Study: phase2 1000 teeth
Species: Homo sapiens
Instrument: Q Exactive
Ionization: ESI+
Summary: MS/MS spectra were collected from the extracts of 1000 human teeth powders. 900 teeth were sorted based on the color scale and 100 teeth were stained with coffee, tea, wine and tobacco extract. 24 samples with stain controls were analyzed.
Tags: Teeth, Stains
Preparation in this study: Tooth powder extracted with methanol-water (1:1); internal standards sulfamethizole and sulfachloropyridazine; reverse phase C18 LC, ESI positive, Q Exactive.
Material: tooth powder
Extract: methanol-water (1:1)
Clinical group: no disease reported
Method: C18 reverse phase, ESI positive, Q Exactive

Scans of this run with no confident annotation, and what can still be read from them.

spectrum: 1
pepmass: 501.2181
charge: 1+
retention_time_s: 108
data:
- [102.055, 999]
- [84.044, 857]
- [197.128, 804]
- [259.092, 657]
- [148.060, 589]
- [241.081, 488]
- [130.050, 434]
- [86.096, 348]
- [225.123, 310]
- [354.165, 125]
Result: Likely formula C21H32N4O10 ([M+H]+, ion C21H33N4O10+).
Peak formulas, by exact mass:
- m/z 354.165 C16H24N3O6+
- m/z 259.092 C10H15N2O6+
- m/z 241.081 C10H13N2O5+
- m/z 225.123 C11H17N2O3+
- m/z 197.128 C10H17N2O2+
- m/z 148.060 C5H10NO4+
- m/z 130.050 C5H8NO3+
- m/z 102.055 C4H8NO2+
- m/z 86.096 C5H12N+
- m/z 84.044 C4H6NO+
Structure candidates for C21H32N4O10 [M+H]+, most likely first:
- CC(C)CC(NC(=O)C1CCC(=O)N1)C(=O)NC(CCC(=O)O)C(=O)NC(CCC(=O)O)C(=O)O (in silico) 13%
- CCC(C)C(NC(=O)C1CCC(=O)N1)C(=O)NC(CCC(=O)O)C(=O)NC(CCC(=O)O)C(=O)O (in silico) 5%
- something else 82%

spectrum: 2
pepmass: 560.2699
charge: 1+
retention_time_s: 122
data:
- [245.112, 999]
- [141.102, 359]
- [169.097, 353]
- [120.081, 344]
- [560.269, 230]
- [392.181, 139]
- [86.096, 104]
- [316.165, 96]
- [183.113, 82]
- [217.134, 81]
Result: Tentatively CC(N)C(=O)N1CCCC1C(=O)NC(Cc1ccccc1)C(=O)N1CCCC1C(=O)NC(CCC(=O)O)C(=O)O or a related isomer (C27H37N5O8, [M+H]+). Class: Polypeptides.
Peak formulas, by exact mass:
- m/z 560.269 C27H38N5O8+ precursor
- m/z 392.181 C19H26N3O6+
- m/z 316.165 C17H22N3O3+
- m/z 245.112 C10H17N2O5+
- m/z 217.134 C13H17N2O+
- m/z 183.113 C9H15N2O2+
- m/z 169.097 C8H13N2O2+
- m/z 141.102 C7H13N2O+
- m/z 120.081 C8H10N+
- m/z 86.096 C5H12N+
Structure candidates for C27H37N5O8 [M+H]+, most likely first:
- CC(N)C(=O)N1CCCC1C(=O)NC(Cc1ccccc1)C(=O)N1CCCC1C(=O)NC(CCC(=O)O)C(=O)O 70%
- something else 30%

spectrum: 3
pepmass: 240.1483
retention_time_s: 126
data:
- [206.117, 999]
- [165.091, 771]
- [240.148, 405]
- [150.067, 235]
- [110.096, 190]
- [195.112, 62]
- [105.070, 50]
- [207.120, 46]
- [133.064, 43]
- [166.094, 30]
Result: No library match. No formula scored well. Fragments with one fitting formula: 110.096 C7H12N+, 105.070 C8H9+.

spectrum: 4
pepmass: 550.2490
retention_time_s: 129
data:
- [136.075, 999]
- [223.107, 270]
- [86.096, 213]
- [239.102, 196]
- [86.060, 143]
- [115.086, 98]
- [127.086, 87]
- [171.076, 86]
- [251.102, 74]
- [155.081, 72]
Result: Best ion formula, uncertain: C25H36N5O9+.
Peak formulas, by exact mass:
- m/z 251.102 C12H15N2O4+
- m/z 239.102 C11H15N2O4+
- m/z 223.107 C11H15N2O3+
- m/z 171.076 C7H11N2O3+
- m/z 155.081 C7H11N2O2+
- m/z 136.075 C8H10NO+
- m/z 127.086 C6H11N2O+
- m/z 115.086 C5H11N2O+
- m/z 86.096 C5H12N+
- m/z 86.060 C4H8NO+

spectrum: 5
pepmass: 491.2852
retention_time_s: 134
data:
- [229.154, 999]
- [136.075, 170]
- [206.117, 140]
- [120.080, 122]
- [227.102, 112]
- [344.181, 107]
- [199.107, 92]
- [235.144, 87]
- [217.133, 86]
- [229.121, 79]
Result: Best ion formula, uncertain: C25H39N4O6+.
Peak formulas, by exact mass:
- m/z 344.181 C15H26N3O6+
- m/z 235.144 C13H19N2O2+
- m/z 229.154 C11H21N2O3+
- m/z 229.121 C15H17O2+
- m/z 227.102 C10H15N2O4+
- m/z 217.133 C13H17N2O+
- m/z 206.117 C12H16NO2+
- m/z 199.107 C9H15N2O3+
- m/z 136.075 C8H10NO+
- m/z 120.080 C8H10N+

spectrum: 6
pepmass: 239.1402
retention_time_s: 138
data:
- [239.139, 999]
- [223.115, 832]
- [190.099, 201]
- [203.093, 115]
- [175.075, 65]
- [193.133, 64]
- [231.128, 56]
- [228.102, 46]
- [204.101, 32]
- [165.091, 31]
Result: Best ion formula, uncertain: C15H20NaO+. This ion alone may not settle the call. Much of the strong signal is not assigned to this ion.

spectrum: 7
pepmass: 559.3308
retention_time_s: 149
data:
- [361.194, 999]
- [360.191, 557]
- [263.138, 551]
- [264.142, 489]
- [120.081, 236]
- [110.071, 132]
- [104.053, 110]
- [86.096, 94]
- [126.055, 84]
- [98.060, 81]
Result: Likely CC(C)C(N)C(=O)NC(C(=O)N1CCCC1C(=O)N1CCCC1C(=O)NC(Cc1ccccc1)C(=O)O)C(C)C or a close isomer (C29H43N5O6, [M+H]+). Class: Polypeptides. What was isolated is the M+1 isotope of that ion.

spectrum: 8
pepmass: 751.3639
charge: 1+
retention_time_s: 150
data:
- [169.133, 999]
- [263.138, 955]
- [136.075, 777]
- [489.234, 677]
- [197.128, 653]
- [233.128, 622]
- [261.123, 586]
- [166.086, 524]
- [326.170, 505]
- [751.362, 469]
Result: Likely CC(C)C(NC(=O)C1CCCN1C(=O)C(N)Cc1ccc(O)cc1)C(=O)NC(CCC(=O)O)C(=O)N1CCCC1C(=O)NC(Cc1ccccc1)C(=O)O or a close isomer (C38H50N6O10, [M+H]+). Class: Carboxylic acids and derivatives.
Peak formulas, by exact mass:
- m/z 751.362 C38H51N6O10+ precursor
- m/z 489.234 C24H33N4O7+
- m/z 326.170 C15H24N3O5+
- m/z 263.138 C14H19N2O3+
- m/z 261.123 C14H17N2O3+
- m/z 233.128 C13H17N2O2+
- m/z 197.128 C10H17N2O2+
- m/z 169.133 C9H17N2O+
- m/z 166.086 C9H12NO2+
- m/z 136.075 C8H10NO+
Structure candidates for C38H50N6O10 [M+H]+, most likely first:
- CC(C)C(NC(=O)C1CCCN1C(=O)C(N)Cc1ccc(O)cc1)C(=O)NC(CCC(=O)O)C(=O)N1CCCC1C(=O)NC(Cc1ccccc1)C(=O)O 79%
- something else 21%
